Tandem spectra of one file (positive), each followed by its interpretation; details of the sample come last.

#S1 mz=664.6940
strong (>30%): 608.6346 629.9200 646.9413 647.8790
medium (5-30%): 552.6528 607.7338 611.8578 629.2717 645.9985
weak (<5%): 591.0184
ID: Best ion formula, uncertain: C44H90NO2+. This scan alone may not settle the call. It comes off at 68.2 min.

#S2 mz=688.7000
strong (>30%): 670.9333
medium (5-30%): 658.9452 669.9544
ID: Composition C46H90NO2+; not identified further. This scan alone may not settle the call. Some main peaks are unassigned, so the spectrum may be mixed. It comes off at 68.7 min.

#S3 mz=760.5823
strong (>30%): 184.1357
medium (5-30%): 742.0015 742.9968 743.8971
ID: Composition C42H83NO8P+; not identified further. This scan alone may not settle the call. Some main peaks are unassigned, so the spectrum may be mixed. It comes off at 68.0 min.

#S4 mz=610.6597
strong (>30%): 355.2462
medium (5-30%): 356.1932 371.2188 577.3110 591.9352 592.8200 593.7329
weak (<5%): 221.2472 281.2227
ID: Likely siloxane background ion. This scan alone may not settle the call. (p = 0.93). It comes off at 67.8 min.

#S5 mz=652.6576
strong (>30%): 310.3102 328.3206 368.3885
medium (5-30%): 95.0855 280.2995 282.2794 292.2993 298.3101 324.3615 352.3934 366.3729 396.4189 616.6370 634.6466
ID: Likely the lipid Cer 42:0;O2 (C42H85NO3, [M+H]+). (p = 0.83). It comes off at 68.5 min.
Peak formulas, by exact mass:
- 95.0855 C7H11+
- 280.2995 C19H38N+
- 282.2794 C18H36NO+
- 292.2993 C20H38N+
- 298.3101 C19H40NO+
- 310.3102 C20H40NO+
- 324.3615 C22H46N+
- 328.3206 C20H42NO2+
- 352.3934 C24H50N+
- 366.3729 C24H48NO+
- 368.3885 C24H50NO+
- 396.4189 C26H54NO+
- 616.6370 C42H82NO+ (2 H2O lost)
- 634.6466 C42H84NO2+ (H2O lost)

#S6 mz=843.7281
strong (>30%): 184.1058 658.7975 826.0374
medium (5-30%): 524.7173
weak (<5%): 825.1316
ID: Best ion formula, uncertain: C49H100N2O6P+. This scan alone may not settle the call. Some main peaks are unassigned, so the spectrum may be mixed. It comes off at 67.9 min.

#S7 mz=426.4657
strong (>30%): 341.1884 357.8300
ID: Composition C28H60NO+; not identified further. This scan alone may not settle the call. It comes off at 68.4 min.

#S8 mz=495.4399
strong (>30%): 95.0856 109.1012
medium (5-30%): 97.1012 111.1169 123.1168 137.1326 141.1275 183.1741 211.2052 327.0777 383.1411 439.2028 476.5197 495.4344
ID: Best ion formula, uncertain: C31H59O4+. It comes off at 68.8 min.
Peak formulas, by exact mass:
- 95.0856 C7H11+
- 97.1012 C7H13+
- 109.1012 C8H13+
- 111.1169 C8H15+
- 123.1168 C9H15+
- 137.1326 C10H17+
- 141.1275 C9H17O+
- 183.1741 C12H23O+
- 211.2052 C14H27O+

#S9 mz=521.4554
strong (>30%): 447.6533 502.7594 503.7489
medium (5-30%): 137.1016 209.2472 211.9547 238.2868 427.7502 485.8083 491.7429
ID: Composition C33H61O4+; not identified further. This scan alone may not settle the call. It comes off at 68.9 min.

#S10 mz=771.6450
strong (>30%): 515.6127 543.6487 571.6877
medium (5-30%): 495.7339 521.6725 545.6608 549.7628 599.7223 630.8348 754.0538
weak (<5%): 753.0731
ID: Composition C47H88NaO6+; not identified further. This scan alone may not settle the call. It comes off at 68.9 min.

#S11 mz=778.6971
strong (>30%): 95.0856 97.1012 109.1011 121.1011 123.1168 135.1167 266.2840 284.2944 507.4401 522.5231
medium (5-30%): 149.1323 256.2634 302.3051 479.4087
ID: Best ion formula, uncertain: C48H92NO6+. Class: Glycerolipids. (p = 0.79). It comes off at 68.6 min.
Peak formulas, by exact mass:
- 95.0856 C7H11+
- 97.1012 C7H13+
- 109.1011 C8H13+
- 121.1011 C9H13+
- 123.1168 C9H15+
- 135.1167 C10H15+
- 149.1323 C11H17+
- 256.2634 C16H34NO+
- 266.2840 C18H36N+
- 284.2944 C18H38NO+
- 302.3051 C18H40NO2+
- 479.4087 C30H55O4+
- 507.4401 C32H59O4+
- 522.5231 C34H68NO2+

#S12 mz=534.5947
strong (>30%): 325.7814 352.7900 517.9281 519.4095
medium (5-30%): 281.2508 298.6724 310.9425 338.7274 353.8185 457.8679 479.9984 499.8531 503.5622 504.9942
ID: Best ion formula, uncertain: C37H76N+. This scan alone may not settle the call. Some main peaks are unassigned, so the spectrum may be mixed. It comes off at 67.9 min.

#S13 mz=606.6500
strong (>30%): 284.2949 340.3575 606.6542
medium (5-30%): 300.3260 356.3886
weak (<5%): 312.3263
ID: Best ion formula, uncertain: C41H84NO+. (p = 0.67). It comes off at 69.1 min.
Peak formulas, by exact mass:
- 284.2949 C18H38NO+
- 300.3260 C19H42NO+
- 312.3263 C20H42NO+
- 340.3575 C22H46NO+
- 356.3886 C23H50NO+
- 606.6542 C41H84NO+ precursor
Ranked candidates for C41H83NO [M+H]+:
- 0.07 CCCCCCCCCCCCCCCCCCCCCC(=O)NCCCCCCCCCCCCCCCCCCC (in silico)
- 0.05 CCCCCCCCCCCCCCCCCCCCCCCNC(=O)CCCCCCCCCCCCCCCCC (in silico)
- 0.88 other

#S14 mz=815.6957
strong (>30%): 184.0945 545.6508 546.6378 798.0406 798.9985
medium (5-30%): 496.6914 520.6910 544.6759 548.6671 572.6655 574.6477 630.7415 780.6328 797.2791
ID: Best ion formula, uncertain: C47H96N2O6P+. This scan alone may not settle the call. It comes off at 68.3 min.

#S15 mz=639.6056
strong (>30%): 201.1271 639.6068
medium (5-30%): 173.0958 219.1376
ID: Candidate ion formulas, none certain: C44H79O2+ 0.87; C39H79N2O4+ 0.09. The first would be C44H78O2 as [M+H]+. Under C44H79O2+: assigned ions: 219.1376 C14H19O2+, 201.1271 C14H17O+, 173.0958 C12H13O+. It comes off at 68.2 min.

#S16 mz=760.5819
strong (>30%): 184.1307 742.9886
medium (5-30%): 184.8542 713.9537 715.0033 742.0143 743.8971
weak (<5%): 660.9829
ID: Best ion formula, uncertain: C42H83NO8P+. This scan alone may not settle the call. Some main peaks are unassigned, so the spectrum may be mixed. It comes off at 69.0 min.

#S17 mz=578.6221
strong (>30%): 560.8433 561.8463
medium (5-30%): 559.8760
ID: Best ion formula, uncertain: C39H80NO+. It comes off at 68.9 min.

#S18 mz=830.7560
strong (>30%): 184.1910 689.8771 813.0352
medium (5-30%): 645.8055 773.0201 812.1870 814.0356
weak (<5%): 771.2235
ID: Best ion formula, uncertain: C53H100NO5+. This scan alone may not settle the call. Some main peaks are unassigned, so the spectrum may be mixed. It comes off at 68.1 min.

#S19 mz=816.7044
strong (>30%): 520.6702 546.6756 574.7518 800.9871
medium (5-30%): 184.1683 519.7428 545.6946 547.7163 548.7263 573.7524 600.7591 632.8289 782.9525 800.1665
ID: Best ion formula, uncertain: C51H94NO6+. This scan alone may not settle the call. Some main peaks are unassigned, so the spectrum may be mixed. It comes off at 68.4 min.

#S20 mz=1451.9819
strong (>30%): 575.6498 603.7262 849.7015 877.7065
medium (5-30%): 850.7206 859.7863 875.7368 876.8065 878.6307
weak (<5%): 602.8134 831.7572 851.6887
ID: Best ion formula, uncertain: C79H146NaO17P2+. This scan alone may not settle the call. Some main peaks are unassigned, so the spectrum may be mixed. It comes off at 68.4 min.

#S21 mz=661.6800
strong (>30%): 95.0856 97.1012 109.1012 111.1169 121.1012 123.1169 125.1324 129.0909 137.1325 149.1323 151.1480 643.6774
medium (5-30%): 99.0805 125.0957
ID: Candidate ion formulas, none certain: C45H89O2+ 0.38. Small ions: 151.1480 C11H19+, 149.1323 C11H17+, 137.1325 C10H17+, 125.1324 C9H17+, 123.1169 C9H15+, 121.1012 C9H13+, 111.1169 C8H15+, 109.1012 C8H13+, 97.1012 C7H13+, 95.0856 C7H11+. It comes off at 68.4 min.

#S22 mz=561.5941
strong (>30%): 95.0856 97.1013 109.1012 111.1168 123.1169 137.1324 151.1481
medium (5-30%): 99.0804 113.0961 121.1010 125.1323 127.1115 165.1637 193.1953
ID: Best ion formula, uncertain: C39H77O+. (p = 0.57). It comes off at 68.3 min.
Peak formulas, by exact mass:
- 95.0856 C7H11+
- 97.1013 C7H13+
- 99.0804 C6H11O+
- 109.1012 C8H13+
- 111.1168 C8H15+
- 113.0961 C7H13O+
- 121.1010 C9H13+
- 123.1169 C9H15+
- 125.1323 C9H17+
- 127.1115 C8H15O+
- 137.1324 C10H17+
- 151.1481 C11H19+
- 165.1637 C12H21+
- 193.1953 C14H25+
Ranked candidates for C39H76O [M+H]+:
- 0.35 nonatriacont-30-en-2-one, CCCCCCCCC=CCCCCCCCCCCCCCCCCCCCCCCCCCCCC(C)=O
- 0.65 other

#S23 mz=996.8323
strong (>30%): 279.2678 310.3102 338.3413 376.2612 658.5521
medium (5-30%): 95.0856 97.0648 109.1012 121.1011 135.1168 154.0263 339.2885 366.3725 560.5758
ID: Likely formula C59H114NO8P ([M+H]+, ion C59H115NO8P+). (p = 0.78). It comes off at 68.6 min.
Peak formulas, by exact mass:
- 95.0856 C7H11+
- 97.0648 C6H9O+
- 109.1012 C8H13+
- 121.1011 C9H13+
- 135.1168 C10H15+
- 154.0263 C3H9NO4P+
- 279.2678 C19H35O+
- 310.3102 C20H40NO+
- 338.3413 C22H44NO+
- 339.2885 C21H39O3+
- 366.3725 C24H48NO+
- 560.5758 C38H74NO+
- 658.5521 C38H77NO5P+
Ranked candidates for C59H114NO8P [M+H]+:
- 0.21 CCCCCCCCC=CCCCCCCCC(=O)OC(COC=CCCCCCCCCCCCCCCCC)COP(=O)(O)OCCNC(=O)CCCCCCCCCCCCCCCCC
- 0.79 other

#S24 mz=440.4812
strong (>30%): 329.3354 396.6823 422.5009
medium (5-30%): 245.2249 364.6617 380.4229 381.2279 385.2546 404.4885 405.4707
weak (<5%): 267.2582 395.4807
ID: Composition C29H62NO+; not identified further. This scan alone may not settle the call. Some main peaks are unassigned, so the spectrum may be mixed. It comes off at 69.0 min.

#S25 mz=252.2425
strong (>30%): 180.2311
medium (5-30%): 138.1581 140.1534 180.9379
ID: Composition C15H30N3+; not identified further. This scan alone may not settle the call. Some main peaks are unassigned, so the spectrum may be mixed. It comes off at 68.5 min.

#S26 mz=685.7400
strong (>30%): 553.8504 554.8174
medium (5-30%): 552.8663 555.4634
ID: Likely inorganic or metal-containing ion. This scan alone may not settle the call. (p = 0.75). It comes off at 67.9 min.

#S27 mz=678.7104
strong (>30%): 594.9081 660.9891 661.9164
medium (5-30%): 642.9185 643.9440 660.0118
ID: Likely inorganic or metal-containing ion. This scan alone may not settle the call. (p = 0.77). It comes off at 68.3 min.

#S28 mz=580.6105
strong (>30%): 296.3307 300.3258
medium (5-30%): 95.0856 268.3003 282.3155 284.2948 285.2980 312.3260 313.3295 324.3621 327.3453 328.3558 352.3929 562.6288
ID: Likely inorganic or metal-containing ion. This scan alone may not settle the call. (p = 0.75). It comes off at 67.8 min.

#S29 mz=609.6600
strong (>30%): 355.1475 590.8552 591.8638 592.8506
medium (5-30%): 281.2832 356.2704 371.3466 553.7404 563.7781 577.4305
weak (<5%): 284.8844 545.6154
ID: Likely inorganic or metal-containing ion. This scan alone may not settle the call. (p = 0.78). It comes off at 67.8 min.

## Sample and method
Organism: Homo sapiens
Acquired on: LTQ Orbitrap Velos
Material: primary human airway epithelial cells
Time: 48 h
Method: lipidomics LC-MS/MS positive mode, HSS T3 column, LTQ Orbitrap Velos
Treatment: mock infection
Title: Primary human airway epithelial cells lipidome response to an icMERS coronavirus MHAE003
